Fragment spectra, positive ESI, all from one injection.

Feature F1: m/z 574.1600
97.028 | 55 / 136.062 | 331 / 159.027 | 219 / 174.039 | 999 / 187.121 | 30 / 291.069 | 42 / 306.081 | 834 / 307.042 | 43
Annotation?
By mass alone: 136.062 C5H6N5+, 97.028 C5H5O2+. Commonly read as 136.062 (protonated adenine), though other structures fit. Candidate ion formulas, none certain: C19H29N5NaO14+ 0.14. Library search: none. Observed at 0.4 min.

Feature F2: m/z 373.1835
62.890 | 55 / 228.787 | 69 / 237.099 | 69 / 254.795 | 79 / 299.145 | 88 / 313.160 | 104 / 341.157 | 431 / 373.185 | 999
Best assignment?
Ion formula probably C16H30NaO8+. A better scan would help confirm this. Observed at 3.1 min.

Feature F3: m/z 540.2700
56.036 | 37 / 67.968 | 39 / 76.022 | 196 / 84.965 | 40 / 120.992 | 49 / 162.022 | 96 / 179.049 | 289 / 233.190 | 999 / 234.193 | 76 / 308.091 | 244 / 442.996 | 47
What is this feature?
Ion formula probably C26H42N3O7S+. Class: Carboxylic acids and derivatives. Observed at 4.5 min.
Peak assignments: 76.022: C2H6NS+; 162.022: C5H8NO3S+; 233.190: C16H25O+; 308.091: C10H18N3O6S+

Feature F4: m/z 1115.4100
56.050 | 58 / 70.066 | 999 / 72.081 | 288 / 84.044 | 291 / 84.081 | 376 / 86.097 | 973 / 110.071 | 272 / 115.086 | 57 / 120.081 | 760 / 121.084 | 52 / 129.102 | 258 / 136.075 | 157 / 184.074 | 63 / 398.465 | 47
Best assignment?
By mass alone: 129.102 C6H13N2O+, 120.081 C8H10N+, 115.086 C5H11N2O+, 110.071 C5H8N3+, 86.097 C5H12N+, 84.081 C5H10N+, 84.044 C4H6NO+, 72.081 C4H10N+, 70.066 C4H8N+, 56.050 C3H6N+. Commonly read as 120.081 (phenylalanine immonium), 110.071 (histidine immonium), 84.081 (lysine or pipecolate immonium), though other structures fit. No confident formula. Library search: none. Observed at 4.7 min.

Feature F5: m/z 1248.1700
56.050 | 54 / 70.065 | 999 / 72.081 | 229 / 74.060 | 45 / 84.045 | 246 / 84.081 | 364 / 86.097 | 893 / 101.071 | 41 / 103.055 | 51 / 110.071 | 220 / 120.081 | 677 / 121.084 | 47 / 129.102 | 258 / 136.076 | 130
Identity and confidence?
By mass alone: 136.076 C8H10NO+, 120.081 C8H10N+, 110.071 C5H8N3+, 103.055 C8H7+, 86.097 C5H12N+, 84.081 C5H10N+, 84.045 C4H6NO+, 72.081 C4H10N+, 70.065 C4H8N+, 56.050 C3H6N+. Commonly read as 120.081 (phenylalanine immonium), 110.071 (histidine immonium), 86.097 (leucine or isoleucine immonium), though other structures fit. No confident formula. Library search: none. Observed at 4.7 min.

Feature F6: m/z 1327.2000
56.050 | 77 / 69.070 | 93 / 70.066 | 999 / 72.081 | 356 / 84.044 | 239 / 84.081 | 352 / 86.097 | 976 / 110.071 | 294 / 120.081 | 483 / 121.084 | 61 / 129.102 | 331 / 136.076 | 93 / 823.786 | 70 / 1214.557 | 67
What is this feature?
By mass alone: 136.076 C8H10NO+, 120.081 C8H10N+, 110.071 C5H8N3+, 86.097 C5H12N+, 84.081 C5H10N+, 84.044 C4H6NO+, 72.081 C4H10N+, 70.066 C4H8N+, 69.070 C5H9+, 56.050 C3H6N+. Commonly read as 120.081 (phenylalanine immonium), 110.071 (histidine immonium), 86.097 (leucine or isoleucine immonium), though other structures fit. No confident formula. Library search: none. Observed at 4.9 min.

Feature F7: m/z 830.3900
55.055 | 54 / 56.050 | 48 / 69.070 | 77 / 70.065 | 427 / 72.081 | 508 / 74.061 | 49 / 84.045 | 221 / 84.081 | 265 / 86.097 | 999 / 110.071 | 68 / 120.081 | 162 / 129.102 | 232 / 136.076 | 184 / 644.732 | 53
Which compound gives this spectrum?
By mass alone: 136.076 C8H10NO+, 129.102 C6H13N2O+, 120.081 C8H10N+, 110.071 C5H8N3+, 86.097 C5H12N+, 84.081 C5H10N+, 84.045 C4H6NO+, 72.081 C4H10N+, 70.065 C4H8N+, 69.070 C5H9+, 55.055 C4H7+. Commonly read as 136.076 (tyrosine immonium), 120.081 (phenylalanine immonium), 86.097 (leucine or isoleucine immonium), though other structures fit. No confident formula. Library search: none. Observed at 5.3 min.

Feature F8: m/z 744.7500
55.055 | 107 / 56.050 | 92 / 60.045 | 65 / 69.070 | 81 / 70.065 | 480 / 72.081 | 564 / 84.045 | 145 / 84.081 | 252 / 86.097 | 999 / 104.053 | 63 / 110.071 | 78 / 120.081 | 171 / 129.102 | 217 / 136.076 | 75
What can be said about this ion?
By mass alone: 136.076 C8H10NO+, 129.102 C6H13N2O+, 120.081 C8H10N+, 110.071 C5H8N3+, 86.097 C5H12N+, 84.081 C5H10N+, 84.045 C4H6NO+, 72.081 C4H10N+, 70.065 C4H8N+, 69.070 C5H9+, 60.045 C2H6NO+, 56.050 C3H6N+, 55.055 C4H7+. Commonly read as 120.081 (phenylalanine immonium), 84.081 (lysine or pipecolate immonium), 70.065 (proline immonium), though other structures fit. No confident formula. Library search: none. Observed at 5.3 min.

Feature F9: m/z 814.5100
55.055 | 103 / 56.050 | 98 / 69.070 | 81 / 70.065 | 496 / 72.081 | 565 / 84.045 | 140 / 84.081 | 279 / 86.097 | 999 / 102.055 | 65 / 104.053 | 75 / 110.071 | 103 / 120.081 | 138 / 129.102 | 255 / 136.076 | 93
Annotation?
By mass alone: 136.076 C8H10NO+, 129.102 C6H13N2O+, 120.081 C8H10N+, 110.071 C5H8N3+, 102.055 C4H8NO2+, 86.097 C5H12N+, 84.081 C5H10N+, 84.045 C4H6NO+, 72.081 C4H10N+, 70.065 C4H8N+, 69.070 C5H9+, 56.050 C3H6N+, 55.055 C4H7+. Commonly read as 86.097 (leucine or isoleucine immonium), 84.081 (lysine or pipecolate immonium), 70.065 (proline immonium), though other structures fit. No confident formula. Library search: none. Observed at 5.4 min.

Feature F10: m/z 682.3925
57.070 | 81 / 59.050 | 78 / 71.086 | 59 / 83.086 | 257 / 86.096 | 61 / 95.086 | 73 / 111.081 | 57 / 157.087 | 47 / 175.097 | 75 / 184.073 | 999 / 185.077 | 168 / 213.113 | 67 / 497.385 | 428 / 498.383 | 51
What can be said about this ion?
By mass alone: 111.081 C7H11O+, 95.086 C7H11+, 86.096 C5H12N+, 83.086 C6H11+, 71.086 C5H11+, 59.050 C3H7O+, 57.070 C4H9+. Candidate ion formulas, none certain: C37H57NNaO9+ 0.19. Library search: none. Observed at 7.3 min.

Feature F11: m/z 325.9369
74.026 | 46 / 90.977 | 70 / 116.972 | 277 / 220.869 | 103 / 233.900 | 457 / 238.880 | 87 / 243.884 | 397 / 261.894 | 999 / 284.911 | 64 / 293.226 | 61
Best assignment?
Reads as inorganic or metal-containing ion. Observed at 11.5 min.

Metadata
Source: Mus musculus
Acquired on: Q Exactive
Preparation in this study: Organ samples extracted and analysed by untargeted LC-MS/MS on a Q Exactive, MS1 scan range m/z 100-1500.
Sex: female
Project: ABX 3D Mouse Plates 22-28
Repository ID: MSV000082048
